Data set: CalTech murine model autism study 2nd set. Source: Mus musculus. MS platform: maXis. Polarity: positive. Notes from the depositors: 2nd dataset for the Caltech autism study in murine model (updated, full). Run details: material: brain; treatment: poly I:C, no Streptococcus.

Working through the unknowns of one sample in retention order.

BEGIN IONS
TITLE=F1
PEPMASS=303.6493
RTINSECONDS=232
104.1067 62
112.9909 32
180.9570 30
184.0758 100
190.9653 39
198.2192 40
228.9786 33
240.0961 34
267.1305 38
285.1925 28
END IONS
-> Formula: undetermined. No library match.

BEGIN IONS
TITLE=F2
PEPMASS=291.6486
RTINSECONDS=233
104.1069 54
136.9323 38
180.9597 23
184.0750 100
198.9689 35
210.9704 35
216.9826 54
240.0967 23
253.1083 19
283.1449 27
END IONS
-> Formula: undetermined. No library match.

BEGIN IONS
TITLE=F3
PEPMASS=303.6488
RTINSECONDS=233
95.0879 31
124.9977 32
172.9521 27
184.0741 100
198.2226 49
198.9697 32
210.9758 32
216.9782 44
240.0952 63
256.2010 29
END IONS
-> Formula: undetermined. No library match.

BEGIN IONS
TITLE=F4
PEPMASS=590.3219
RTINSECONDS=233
104.1075 56 C5H14NO+
105.1129 17
184.0716 20
407.2505 11
521.1942 10
531.2499 79 C27H41NaO7P+
532.2589 20 C27H42NaO7P+•
587.3235 16
587.8179 12
590.3248 100 C30H50NNaO7P+ (precursor)
END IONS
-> Tentatively the lipid LPC 22:6 (C30H50NO7P, [M+Na]+). (p = 0.65)

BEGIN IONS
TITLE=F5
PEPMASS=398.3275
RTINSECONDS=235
85.0279 19 C4H5O2+
86.0330 1
109.1018 1 C8H13+
144.1056 2
237.2259 1
339.2526 2 C20H35O4+
359.1371 1
379.2964 1
396.2553 1
398.3280 100 C23H44NO4+ (precursor)
END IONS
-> The ion is C23H44NO4+. This scan alone may not settle the call. (p = 0.97)

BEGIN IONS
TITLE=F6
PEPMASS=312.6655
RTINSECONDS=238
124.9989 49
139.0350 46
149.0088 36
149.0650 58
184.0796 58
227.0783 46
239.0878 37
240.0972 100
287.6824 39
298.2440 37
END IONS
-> Formula: undetermined. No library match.

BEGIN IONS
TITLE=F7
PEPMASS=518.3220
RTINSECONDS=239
86.0963 6 C5H12N+
95.0837 3
146.9827 18 C2H5NaO4P+
184.0731 9
313.2744 18 C19H37O3+
451.4571 4
459.2477 29 C21H41NaO7P+
515.3212 10
515.8071 9
518.3235 100 C24H50NNaO7P+ (precursor)
END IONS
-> Tentatively the lipid LPC 16:0 (C24H50NO7P, [M+Na]+). (p = 0.58)

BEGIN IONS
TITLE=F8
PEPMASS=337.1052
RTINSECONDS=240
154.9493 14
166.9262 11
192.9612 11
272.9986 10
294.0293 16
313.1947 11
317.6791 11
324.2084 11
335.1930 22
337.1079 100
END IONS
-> Best ion formula, uncertain: C20H17O5+. This scan alone may not settle the call.

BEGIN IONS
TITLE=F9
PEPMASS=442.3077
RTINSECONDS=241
132.0769 59 C4H10N3O2+
133.0804 8
133.1037 7
163.1465 7
173.1338 5 C13H17+
205.1573 9 C12H19N3+•
217.1459 5
424.3380 9
440.3438 7
442.3084 100 C26H40N3O3+ (precursor)
END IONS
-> Best ion formula, uncertain: C26H40N3O3+. (p = 0.57)

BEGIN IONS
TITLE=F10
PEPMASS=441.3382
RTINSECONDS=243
90.0555 11
95.0862 13 C7H11+
125.1156 6
132.0791 100
175.1466 7
217.1594 8 C15H21O+
233.1849 7
344.2731 6
423.3170 9
441.3410 49 C29H45O3+ (precursor)
END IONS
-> Best ion formula, uncertain: C29H45O3+. (p = 0.83)

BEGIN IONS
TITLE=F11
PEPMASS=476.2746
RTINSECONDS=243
313.2808 6
339.2903 7 C19H40NaO3+
405.1599 6
406.1539 8
415.2169 9
415.2358 9
433.2336 68 C19H39NaO7P+
434.2021 6
434.2426 19
476.2753 100
END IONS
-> Tentatively the lipid LPE 16:0 (C21H44NO7P, [M+Na]+). (p = 0.52)

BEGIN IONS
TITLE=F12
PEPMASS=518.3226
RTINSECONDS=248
104.1072 44 C5H14NO+
146.9828 10 C2H5NaO4P+
184.0750 11
313.2766 10 C19H37O3+
459.2496 73 C21H41NaO7P+
460.2540 15
515.3147 33
515.8179 23
516.3193 9
518.3232 100 C24H50NNaO7P+ (precursor)
END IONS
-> Probably LPC 16:0, C24H50NO7P, as [M+Na]+. (p = 0.89)

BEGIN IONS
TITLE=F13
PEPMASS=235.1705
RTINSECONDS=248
118.0857 1
123.0489 1
135.0062 1
179.1066 15 C11H15O2+
180.0592 1
180.1064 1
212.8865 1
235.1696 100 C15H23O2+ (precursor)
END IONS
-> [M+H]+ of C15H22O2; best candidate, uncertain: 3,5-Ditert-butyl-4-hydroxybenzaldehyde, CC(C)(C)c1cc(C=O)cc(C(C)(C)C)c1O. This scan alone may not settle the call. (p = 0.67).
Structure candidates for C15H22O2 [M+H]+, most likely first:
  3,5-Ditert-butyl-4-hydroxybenzaldehyde, CC(C)(C)c1cc(C=O)cc(C(C)(C)C)c1O: 0.67
  3,5-Di-tert-butylsalicylaldehyde, CC(C)(C)c1cc(C=O)c(O)c(C(C)(C)C)c1: 0.17
  other: 0.16

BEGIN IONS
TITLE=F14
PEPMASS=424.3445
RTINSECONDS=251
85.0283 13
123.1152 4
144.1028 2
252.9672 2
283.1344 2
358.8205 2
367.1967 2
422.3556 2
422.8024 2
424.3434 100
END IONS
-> Best ion formula, uncertain: C25H46NO4+.

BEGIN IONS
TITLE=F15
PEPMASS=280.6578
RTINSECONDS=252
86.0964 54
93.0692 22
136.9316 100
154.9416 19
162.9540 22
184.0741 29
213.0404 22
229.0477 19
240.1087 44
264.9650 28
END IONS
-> Formula: undetermined. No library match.

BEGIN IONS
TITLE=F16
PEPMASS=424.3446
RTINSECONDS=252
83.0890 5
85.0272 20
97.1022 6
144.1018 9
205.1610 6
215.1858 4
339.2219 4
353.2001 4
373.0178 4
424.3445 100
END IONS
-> Best ion formula, uncertain: C25H46NO4+.

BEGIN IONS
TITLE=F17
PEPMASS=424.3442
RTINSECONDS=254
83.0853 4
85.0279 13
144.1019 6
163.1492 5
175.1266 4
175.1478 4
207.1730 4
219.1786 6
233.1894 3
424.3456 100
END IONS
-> Best ion formula, uncertain: C25H46NO4+.

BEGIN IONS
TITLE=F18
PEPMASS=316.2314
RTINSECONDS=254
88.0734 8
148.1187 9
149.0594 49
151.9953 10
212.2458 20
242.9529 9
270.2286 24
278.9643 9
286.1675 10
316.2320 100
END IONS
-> Formula: undetermined. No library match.

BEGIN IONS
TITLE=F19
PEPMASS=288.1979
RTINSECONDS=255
123.1229 12
132.0780 16
134.0973 13 C9H12N+
139.0756 23 C8H11O2+
148.1121 100 C10H14N+
149.1190 13
167.1405 21
226.1359 11 C16H18O+•
232.1741 11
288.1999 45 C18H26NO2+ (precursor)
END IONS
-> Best ion formula, uncertain: C18H26NO2+. (p = 0.59)

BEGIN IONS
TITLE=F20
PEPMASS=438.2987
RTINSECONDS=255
126.0233 7
127.0278 4
155.0099 6 C3H8O5P+
266.2841 41 C18H36N+
267.2871 12
284.2978 17 C18H38NO+
311.2400 5
364.2575 8
420.2928 12
438.3004 100 C21H45NO6P+ (precursor)
END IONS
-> Tentatively the lipid LPE O-16:1 (C21H44NO6P, [M+H]+). (p = 0.55)

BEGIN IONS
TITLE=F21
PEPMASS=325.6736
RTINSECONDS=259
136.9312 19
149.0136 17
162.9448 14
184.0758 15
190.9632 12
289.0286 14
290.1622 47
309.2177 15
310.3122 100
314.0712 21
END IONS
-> Formula: undetermined. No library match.

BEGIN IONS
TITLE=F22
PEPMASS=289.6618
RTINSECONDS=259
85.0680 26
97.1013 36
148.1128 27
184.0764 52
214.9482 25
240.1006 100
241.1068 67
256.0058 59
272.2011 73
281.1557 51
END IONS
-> Formula: undetermined. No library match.

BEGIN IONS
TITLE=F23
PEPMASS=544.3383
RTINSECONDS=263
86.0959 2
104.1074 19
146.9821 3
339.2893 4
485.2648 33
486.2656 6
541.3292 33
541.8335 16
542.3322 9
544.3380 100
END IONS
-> Ion C26H52NNaO7P+, likely [M+Na]+ of C26H52NO7P; structure open.

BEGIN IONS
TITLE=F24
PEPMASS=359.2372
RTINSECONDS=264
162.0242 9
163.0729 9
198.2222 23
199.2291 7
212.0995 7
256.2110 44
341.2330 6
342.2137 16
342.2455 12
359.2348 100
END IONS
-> Ranked ion formulas (unconfirmed): C18H35N2O3S+ (65% of fragment height). The first would be C18H34N2O3S as [M+H]+. Assuming C18H35N2O3S+: peaks explained: 342.2137 C18H32NO3S+, 256.2110 C15H30NS+, 198.2222 C13H28N+. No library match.

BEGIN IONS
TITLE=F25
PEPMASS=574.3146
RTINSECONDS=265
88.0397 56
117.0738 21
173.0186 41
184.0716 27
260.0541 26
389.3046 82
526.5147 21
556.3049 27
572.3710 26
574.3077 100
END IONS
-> Precursor loses H2O to 556.3049. By mass alone: 88.0397 C3H6NO2+. Formula: undetermined. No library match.

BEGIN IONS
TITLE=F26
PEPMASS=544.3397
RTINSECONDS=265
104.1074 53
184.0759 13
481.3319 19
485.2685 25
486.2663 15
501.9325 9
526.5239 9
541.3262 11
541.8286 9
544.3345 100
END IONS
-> Precursor loses C3H9N to 485.2685. By mass alone: 104.1074 C5H14NO+. Often a marker: 104.1074 (choline); isomers are possible. Formula: undetermined. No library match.

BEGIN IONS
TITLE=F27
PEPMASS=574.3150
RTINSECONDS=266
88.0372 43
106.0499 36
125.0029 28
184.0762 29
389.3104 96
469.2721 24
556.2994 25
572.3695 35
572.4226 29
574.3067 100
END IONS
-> By mass alone: 106.0499 C3H8NO3+. Formula: undetermined. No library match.

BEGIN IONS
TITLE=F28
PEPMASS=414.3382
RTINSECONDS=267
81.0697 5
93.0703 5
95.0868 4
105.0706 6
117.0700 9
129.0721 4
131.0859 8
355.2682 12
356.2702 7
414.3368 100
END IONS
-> Best ion formula, uncertain: C27H44NO2+.

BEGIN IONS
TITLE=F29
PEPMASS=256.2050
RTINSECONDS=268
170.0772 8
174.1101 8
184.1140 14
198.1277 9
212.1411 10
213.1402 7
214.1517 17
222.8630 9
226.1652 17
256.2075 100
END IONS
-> Formula: undetermined. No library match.

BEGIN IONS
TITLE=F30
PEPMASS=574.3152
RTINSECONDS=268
104.1065 25 C5H14NO+
106.0477 10
125.0012 5 C2H6O4P+
184.0744 81 C5H15NO4P+
185.0791 9
389.3062 17 C25H41O3+
390.3079 10
554.3523 5
572.3716 100
574.3168 31 C28H49NO9P+ (precursor)
END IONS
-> Best ion formula, uncertain: C28H49NO9P+. (p = 0.82)

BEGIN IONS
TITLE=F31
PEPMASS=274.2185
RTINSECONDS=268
169.0906 5
184.1164 10
212.1411 20
213.1460 14
226.1587 20 C16H20N+
254.1951 10
256.2076 100 C18H26N+
257.2075 15
272.2573 9
274.2221 16
END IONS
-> Best ion formula, uncertain: C18H28NO+. This scan alone may not settle the call. (p = 0.72)

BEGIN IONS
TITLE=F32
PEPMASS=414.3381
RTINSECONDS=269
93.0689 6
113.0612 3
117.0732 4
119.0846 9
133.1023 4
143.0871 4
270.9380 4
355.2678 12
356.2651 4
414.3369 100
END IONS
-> Best ion formula, uncertain: C27H44NO2+. This scan alone may not settle the call.

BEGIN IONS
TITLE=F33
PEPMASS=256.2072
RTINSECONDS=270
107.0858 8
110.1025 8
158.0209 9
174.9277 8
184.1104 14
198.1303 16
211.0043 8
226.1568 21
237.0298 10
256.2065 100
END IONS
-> Best ion formula, uncertain: C18H26N+.

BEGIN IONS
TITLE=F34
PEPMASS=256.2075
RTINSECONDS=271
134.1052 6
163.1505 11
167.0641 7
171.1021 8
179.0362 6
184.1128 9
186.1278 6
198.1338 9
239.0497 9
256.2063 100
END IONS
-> Best ion formula, uncertain: C18H26N+.
